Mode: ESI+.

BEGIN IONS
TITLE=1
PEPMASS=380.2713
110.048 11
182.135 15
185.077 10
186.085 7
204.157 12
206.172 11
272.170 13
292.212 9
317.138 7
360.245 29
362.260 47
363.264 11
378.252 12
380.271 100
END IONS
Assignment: Neutral losses: H2O to 362.260. It comes off at 212 s.

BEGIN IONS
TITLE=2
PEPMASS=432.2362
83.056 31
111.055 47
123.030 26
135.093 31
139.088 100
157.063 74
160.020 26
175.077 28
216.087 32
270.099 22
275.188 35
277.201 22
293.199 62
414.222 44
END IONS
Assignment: Small ions: 111.055 C5H7N2O+. It comes off at 215 s.

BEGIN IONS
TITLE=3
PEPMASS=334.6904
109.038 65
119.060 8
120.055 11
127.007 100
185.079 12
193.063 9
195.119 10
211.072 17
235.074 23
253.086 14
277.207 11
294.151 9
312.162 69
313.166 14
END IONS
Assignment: Small ions: 120.055 C6H6N3+, 119.060 C7H7N2+. It comes off at 215 s.

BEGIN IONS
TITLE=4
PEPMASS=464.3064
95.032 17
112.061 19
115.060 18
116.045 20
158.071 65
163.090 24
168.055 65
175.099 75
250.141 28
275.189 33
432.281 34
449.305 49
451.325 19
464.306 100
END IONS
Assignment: Small ions: 168.055 C10H6N3+, 158.071 C9H8N3+. It comes off at 221 s.

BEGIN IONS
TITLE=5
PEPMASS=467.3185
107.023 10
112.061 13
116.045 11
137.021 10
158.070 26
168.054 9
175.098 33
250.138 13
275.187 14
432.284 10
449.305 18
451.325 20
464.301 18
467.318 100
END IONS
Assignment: Not annotated. It comes off at 222 s.

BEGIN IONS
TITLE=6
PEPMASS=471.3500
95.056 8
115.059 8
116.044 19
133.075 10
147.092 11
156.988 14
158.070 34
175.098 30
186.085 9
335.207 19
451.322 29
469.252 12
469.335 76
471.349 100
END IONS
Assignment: Small ions: 147.092 C9H11N2+. It comes off at 227 s.

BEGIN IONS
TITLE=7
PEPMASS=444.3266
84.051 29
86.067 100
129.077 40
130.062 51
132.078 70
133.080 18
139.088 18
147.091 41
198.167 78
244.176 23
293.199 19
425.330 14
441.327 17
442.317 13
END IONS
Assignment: Small ions: 147.091 C9H11N2+. It comes off at 228 s.

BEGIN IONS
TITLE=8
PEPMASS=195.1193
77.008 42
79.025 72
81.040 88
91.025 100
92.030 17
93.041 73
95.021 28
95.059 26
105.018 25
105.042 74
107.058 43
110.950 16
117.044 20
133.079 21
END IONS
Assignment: Unknown. It comes off at 230 s.

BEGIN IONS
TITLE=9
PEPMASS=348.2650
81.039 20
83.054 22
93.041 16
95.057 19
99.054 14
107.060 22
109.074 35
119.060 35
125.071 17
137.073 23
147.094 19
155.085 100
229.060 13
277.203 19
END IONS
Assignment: Tentative composition C20H34N3O2+. This ion alone may not settle the call. Much of the strong signal is not assigned to this ion. It comes off at 232 s.

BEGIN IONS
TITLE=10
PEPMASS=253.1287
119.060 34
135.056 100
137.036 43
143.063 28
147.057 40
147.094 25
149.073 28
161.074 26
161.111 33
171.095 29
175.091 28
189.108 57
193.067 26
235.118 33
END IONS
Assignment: Neutral losses: H2O to 235.118. Small ions: 119.060 C7H7N2+. It comes off at 234 s.

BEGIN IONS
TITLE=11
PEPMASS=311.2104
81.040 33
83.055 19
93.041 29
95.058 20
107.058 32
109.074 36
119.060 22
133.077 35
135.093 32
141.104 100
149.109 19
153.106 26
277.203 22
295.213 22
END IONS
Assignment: Small ions: 119.060 C7H7N2+. It comes off at 243 s.

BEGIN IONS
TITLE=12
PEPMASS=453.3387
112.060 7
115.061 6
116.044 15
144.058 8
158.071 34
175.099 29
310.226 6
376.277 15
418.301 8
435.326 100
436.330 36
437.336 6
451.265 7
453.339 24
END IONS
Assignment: Neutral losses: H2O to 435.326. Small ions: 158.071 C9H8N3+. It comes off at 247 s.

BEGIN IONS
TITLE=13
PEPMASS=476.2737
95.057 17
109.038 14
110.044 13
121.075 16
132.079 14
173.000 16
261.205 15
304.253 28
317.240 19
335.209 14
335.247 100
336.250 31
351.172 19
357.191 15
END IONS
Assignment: Small ions: 121.075 C7H9N2+. It comes off at 249 s.

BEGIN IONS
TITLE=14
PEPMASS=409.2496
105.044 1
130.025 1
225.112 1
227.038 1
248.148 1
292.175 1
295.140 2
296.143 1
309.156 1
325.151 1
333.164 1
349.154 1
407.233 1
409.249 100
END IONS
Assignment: Tentative composition C25H33N2O3+. This scan alone may not settle the call. It comes off at 259 s.

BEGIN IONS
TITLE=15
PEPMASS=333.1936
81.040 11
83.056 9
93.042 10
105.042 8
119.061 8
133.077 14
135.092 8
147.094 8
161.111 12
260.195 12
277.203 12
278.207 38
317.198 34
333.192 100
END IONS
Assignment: No annotation. It comes off at 262 s.

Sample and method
Source given for the study: Several mushrooms species
MS platform: impact HD
Sample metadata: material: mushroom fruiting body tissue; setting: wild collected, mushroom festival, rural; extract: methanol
Title: Mount Pisgah Mushrooms 2019 Samples
Tags: Mushrooms, Mount Pisgah
